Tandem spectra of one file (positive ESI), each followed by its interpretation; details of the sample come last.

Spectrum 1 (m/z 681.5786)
> 115.085=100 = C5H11N2O+
> 116.072=26
> 116.091=25
> 159.076=12 = C6H11N2O3+
> 333.286=12
> 339.300=8 = C20H39N2O2+
> 343.268=14
> 351.294=48
> 352.284=43 = C21H38NO3+
> 353.286=10
> 369.304=22
> 377.307=10 = C24H41O3+
> 378.312=9
> 395.322=13
> 397.332=8 = C24H45O4+
> 678.544=12
> 679.554=12
> 681.576=43 = C40H77N2O6+ (precursor)
ID: Likely formula C40H76N2O6 ([M+H]+, ion C40H77N2O6+). Likely class: Carboxylic acids and derivatives. RT = 12.1 min.
Ranked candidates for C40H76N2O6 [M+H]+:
0.38 CCCCCCCCCCCCCC(CC(=O)NC(CCCN)C(=O)O)OC(=O)C(O)CCCCCCCCC1CC1CCCCCC
0.22 CCCCCCCCCCCCCC(CC(=O)NC(CCCN)C(=O)O)OC(=O)CC(O)CCCCCCCC1CC1CCCCCC
0.40 something else

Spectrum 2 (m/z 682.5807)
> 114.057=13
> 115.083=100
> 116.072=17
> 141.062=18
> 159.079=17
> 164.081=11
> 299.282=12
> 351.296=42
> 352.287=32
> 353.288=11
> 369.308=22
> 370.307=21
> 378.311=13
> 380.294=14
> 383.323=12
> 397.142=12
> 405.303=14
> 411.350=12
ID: Tentative composition C40H77N2O6+. What was isolated is the M+1 isotope of that ion. RT = 11.6 min

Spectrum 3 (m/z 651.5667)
> 101.012=8
> 115.085=100
> 116.067=28
> 159.076=20 = C6H11N2O3+
> 165.170=8
> 237.219=14 = C16H29O+
> 281.252=8
> 309.288=9 = C19H37N2O+
> 333.293=14
> 351.300=71 = C21H39N2O2+
> 352.283=49 = C21H38NO3+
> 353.284=15
> 369.313=61 = C21H41N2O3+
> 370.307=13
> 377.319=12
> 387.316=27
> 397.346=13
> 651.566=42 = C39H75N2O5+ (precursor)
ID: Tentative composition C39H75N2O5+. RT = 11.8 min.
Ranked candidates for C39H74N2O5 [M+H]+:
0.20 CCCCCCCCC=CCCCCCCCC(=O)OC(CCCCCCCC)CCCCCCC(=O)NC(CCCN)C(=O)O
0.05 CCCCCCC=CCCCCCCCC(=O)OC(CCCCCCCCC)CCCCCCCC(=O)NC(CCCN)C(=O)O
0.75 something else

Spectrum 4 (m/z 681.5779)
> 115.086=100 = C5H11N2O+
> 116.070=12 = C5H10NO2+
> 116.089=17
> 129.103=9 = C6H13N2O+
> 159.078=16
> 237.222=8 = C16H29O+
> 333.294=16
> 351.299=26 = C21H39N2O2+
> 352.286=29 = C21H38NO3+
> 369.307=35
> 370.318=15
> 378.313=7
> 379.317=9
> 387.329=8
> 396.339=13
> 398.338=9
> 678.561=12
> 679.542=9
ID: Likely formula C40H76N2O6 ([M+H]+, ion C40H77N2O6+). Likely class: Carboxylic acids and derivatives. RT = 12.1 min.
Ranked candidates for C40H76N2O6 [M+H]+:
0.38 CCCCCCCCCCCCCC(CC(=O)NC(CCCN)C(=O)O)OC(=O)C(O)CCCCCCCCC1CC1CCCCCC
0.22 CCCCCCCCCCCCCC(CC(=O)NC(CCCN)C(=O)O)OC(=O)CC(O)CCCCCCCC1CC1CCCCCC
0.40 something else

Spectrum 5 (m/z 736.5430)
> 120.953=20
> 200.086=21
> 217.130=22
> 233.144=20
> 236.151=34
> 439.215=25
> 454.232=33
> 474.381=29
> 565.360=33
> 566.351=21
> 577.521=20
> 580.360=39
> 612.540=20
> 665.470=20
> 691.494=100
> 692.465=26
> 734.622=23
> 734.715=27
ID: Unknown. RT = 11.6 min

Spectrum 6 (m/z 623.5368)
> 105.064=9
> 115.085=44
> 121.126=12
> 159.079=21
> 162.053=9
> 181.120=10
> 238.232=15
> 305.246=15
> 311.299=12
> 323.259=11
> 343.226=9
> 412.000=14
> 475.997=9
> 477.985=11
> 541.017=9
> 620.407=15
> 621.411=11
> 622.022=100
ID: By mass alone: 115.085 C5H11N2O+, 105.064 C3H9N2O2+. RT = 11.5 min

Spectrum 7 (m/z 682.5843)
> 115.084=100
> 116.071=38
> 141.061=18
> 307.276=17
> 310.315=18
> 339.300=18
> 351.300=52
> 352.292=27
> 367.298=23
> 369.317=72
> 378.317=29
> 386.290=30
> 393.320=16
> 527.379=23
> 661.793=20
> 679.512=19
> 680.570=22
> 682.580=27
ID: By mass alone: 116.071 C5H10NO2+. RT = 11.4 min

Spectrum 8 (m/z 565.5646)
> 172.851=4
> 281.295=27 = C18H37N2+
> 282.277=89 = C18H36NO+
> 283.286=14
> 284.274=3
> 299.300=15
> 300.310=4
> 304.786=4
> 309.322=17
> 310.219=4
> 310.309=100 = C20H40NO+
> 311.313=24
> 327.328=13
> 328.336=6
> 499.305=5
ID: [M+H]+ of C36H72N2O2; a weak lead is N-[2-(hexadecanoylamino)ethyl]octadecanamide, CCCCCCCCCCCCCCCCCC(=O)NCCNC(=O)CCCCCCCCCCCCCCC or something close to it. A better scan would help confirm this. RT = 11.5 min.
Ranked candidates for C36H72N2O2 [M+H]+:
0.60 N-[2-(hexadecanoylamino)ethyl]octadecanamide, CCCCCCCCCCCCCCCCCC(=O)NCCNC(=O)CCCCCCCCCCCCCCC
0.40 something else

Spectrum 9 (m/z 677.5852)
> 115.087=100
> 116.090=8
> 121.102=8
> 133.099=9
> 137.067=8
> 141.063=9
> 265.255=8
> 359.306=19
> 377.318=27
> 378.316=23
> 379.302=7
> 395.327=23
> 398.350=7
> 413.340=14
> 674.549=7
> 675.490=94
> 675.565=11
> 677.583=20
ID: By mass alone: 121.102 C9H13+, 115.087 C5H11N2O+. RT = 11.4 min

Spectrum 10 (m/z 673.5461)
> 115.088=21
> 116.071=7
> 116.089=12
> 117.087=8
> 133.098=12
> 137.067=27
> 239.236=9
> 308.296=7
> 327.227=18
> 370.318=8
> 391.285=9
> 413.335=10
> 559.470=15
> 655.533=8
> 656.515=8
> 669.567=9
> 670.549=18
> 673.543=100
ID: Neutral losses: H2O to 655.533. By mass alone: 116.071 C5H10NO2+. RT = 11.0 min

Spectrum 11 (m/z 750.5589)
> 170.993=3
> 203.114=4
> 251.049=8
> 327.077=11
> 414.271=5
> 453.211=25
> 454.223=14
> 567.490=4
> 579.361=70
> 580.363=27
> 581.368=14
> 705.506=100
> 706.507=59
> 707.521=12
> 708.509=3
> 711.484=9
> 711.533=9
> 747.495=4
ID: Tentative formulas, best first: C40H81NO9P+ 0.16. RT = 12.0 min

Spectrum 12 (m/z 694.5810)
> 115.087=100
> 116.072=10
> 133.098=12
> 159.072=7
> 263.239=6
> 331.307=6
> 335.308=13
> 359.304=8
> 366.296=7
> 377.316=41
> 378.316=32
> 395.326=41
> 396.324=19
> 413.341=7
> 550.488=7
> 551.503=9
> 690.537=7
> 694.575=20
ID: By mass alone: 115.087 C5H11N2O+. RT = 12.3 min

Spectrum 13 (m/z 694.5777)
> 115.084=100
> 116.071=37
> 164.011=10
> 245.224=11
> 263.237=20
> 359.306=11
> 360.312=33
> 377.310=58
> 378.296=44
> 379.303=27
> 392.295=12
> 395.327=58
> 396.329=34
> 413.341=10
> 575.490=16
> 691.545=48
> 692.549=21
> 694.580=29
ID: By mass alone: 116.071 C5H10NO2+. RT = 12.1 min

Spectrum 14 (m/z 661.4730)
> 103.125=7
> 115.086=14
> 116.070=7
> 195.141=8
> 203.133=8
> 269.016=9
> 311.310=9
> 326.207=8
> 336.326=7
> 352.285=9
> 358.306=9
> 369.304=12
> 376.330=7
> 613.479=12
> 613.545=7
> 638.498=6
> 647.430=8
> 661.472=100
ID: By mass alone: 116.070 C5H10NO2+, 115.086 C5H11N2O+. RT = 11.2 min

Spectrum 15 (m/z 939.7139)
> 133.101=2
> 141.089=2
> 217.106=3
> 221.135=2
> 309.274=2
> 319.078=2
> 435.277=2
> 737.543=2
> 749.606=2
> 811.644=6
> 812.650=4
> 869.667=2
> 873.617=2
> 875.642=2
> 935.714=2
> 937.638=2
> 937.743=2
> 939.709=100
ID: By mass alone: 133.101 C10H13+. RT = 11.2 min

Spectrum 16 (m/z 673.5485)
> 115.086=28 = C5H11N2O+
> 133.095=19
> 137.069=51 = C5H10N2NaO+
> 336.297=18
> 352.296=13 = C23H39NNa+
> 355.310=14
> 377.312=24 = C21H42N2NaO2+
> 378.299=22
> 391.292=22
> 395.329=39
> 413.336=24
> 559.405=13 = C31H56N2NaO5+
> 560.458=15
> 656.543=17
> 670.586=25
> 671.528=19
> 671.576=15
> 673.548=100 = C39H74N2NaO5+ (precursor)
ID: Likely formula C39H74N2O5 ([M+Na]+, ion C39H74N2NaO5+). Likely class: Carboxylic acids and derivatives. This ion alone may not settle the call. RT = 11.3 min

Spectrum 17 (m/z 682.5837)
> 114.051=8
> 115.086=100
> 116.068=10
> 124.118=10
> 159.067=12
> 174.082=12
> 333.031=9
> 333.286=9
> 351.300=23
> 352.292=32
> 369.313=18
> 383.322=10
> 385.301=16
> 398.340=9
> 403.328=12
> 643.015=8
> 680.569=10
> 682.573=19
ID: By mass alone: 115.086 C5H11N2O+. RT = 11.8 min

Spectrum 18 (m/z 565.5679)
> 281.296=6 = C18H37N2+
> 282.279=100 = C18H36NO+
> 283.278=11
> 300.317=7
> 309.303=6
> 309.322=9
> 310.275=7 = C19H36NO2+
> 310.310=78 = C20H40NO+
> 311.318=13
> 327.306=6
> 327.341=18
> 359.257=6
> 394.314=6
> 454.366=5
> 458.459=5
> 527.418=10
> 563.365=5
> 565.575=18
ID: [M+H]+ of C36H72N2O2; a weak lead is N-[2-(hexadecanoylamino)ethyl]octadecanamide, CCCCCCCCCCCCCCCCCC(=O)NCCNC(=O)CCCCCCCCCCCCCCC or something close to it. A better scan would help confirm this. RT = 11.4 min.
Ranked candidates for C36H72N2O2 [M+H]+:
0.69 N-[2-(hexadecanoylamino)ethyl]octadecanamide, CCCCCCCCCCCCCCCCCC(=O)NCCNC(=O)CCCCCCCCCCCCCCC
0.31 something else

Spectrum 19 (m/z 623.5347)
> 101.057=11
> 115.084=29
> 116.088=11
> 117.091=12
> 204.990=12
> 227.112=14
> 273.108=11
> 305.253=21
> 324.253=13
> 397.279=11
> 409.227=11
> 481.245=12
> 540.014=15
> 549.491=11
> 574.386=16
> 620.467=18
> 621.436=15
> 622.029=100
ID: Tentative composition C37H71N2O5+. Much of the strong signal is not assigned to this ion. RT = 11.4 min

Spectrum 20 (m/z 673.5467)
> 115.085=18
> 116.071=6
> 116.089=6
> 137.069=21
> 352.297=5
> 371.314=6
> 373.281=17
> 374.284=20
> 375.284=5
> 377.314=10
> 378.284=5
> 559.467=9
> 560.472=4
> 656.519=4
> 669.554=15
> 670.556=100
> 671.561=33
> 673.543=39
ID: By mass alone: 116.071 C5H10NO2+, 115.085 C5H11N2O+. RT = 10.8 min

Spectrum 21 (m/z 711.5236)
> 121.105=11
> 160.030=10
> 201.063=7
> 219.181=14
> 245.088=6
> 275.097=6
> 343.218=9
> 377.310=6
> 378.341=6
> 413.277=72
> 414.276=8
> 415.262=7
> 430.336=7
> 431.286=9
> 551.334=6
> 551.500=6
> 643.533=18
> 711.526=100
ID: Unknown. RT = 11.2 min

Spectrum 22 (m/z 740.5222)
> 95.086=14 = C7H11+
> 109.098=9
> 120.969=14 = C2H2O4P+
> 164.009=67 = C2H8NNaO4P+
> 176.994=11
> 181.155=9 = C10H22NaO+
> 195.000=31
> 247.240=18
> 265.254=26 = C18H33O+
> 577.511=21
> 578.523=10
> 589.524=12
> 599.504=33
> 601.507=9
> 603.529=100 = C37H72NaO4+
> 697.480=17 = C37H71NaO8P+ (C2H5N lost)
> 738.620=10
> 740.518=16 = C39H76NNaO8P+ (precursor)
ID: Probably PE 34:1, C39H76NO8P, as [M+Na]+. This ion alone may not settle the call. RT = 12.2 min

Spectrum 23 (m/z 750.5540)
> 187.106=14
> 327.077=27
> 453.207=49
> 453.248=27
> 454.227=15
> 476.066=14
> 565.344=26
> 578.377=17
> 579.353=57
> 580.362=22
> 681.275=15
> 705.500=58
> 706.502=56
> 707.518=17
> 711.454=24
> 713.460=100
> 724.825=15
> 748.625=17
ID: Neutral losses: C2H7N to 705.500. RT = 11.8 min

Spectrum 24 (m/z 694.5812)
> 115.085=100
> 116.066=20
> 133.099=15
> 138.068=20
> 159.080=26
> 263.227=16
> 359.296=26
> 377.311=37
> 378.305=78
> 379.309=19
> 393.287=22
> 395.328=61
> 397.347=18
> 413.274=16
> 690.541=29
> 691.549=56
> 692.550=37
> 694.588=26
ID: No annotation. RT = 10.9 min

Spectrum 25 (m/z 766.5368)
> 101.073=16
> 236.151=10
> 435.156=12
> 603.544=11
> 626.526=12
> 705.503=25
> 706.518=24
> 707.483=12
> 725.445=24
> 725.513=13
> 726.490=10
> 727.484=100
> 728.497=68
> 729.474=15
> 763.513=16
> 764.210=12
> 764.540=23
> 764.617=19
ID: Tentative composition C43H77NO8P+. RT = 11.7 min

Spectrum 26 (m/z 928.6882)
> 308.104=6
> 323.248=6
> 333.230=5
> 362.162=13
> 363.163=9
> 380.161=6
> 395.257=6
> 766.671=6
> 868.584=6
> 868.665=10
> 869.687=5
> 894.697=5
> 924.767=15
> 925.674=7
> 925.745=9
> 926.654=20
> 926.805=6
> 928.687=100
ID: Neutral losses: H2S to 894.697, C2H4O2 to 868.665. RT = 10.8 min

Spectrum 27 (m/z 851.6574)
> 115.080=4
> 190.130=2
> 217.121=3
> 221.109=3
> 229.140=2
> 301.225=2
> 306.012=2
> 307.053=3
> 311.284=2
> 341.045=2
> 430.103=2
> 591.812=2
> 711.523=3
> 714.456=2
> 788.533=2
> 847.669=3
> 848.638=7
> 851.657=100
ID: Unknown. RT = 11.3 min

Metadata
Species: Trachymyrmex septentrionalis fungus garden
Instrument: maXis
Extract: DCM:MeOH 2:1
Method: C18 UHPLC, maXis Q-TOF ESI
Material: fungus garden
Dataset: 20180213 NSF FGA metadata MassIVE
Tags: Fungus-growing Ants, Trachymyrmex septentrionalis
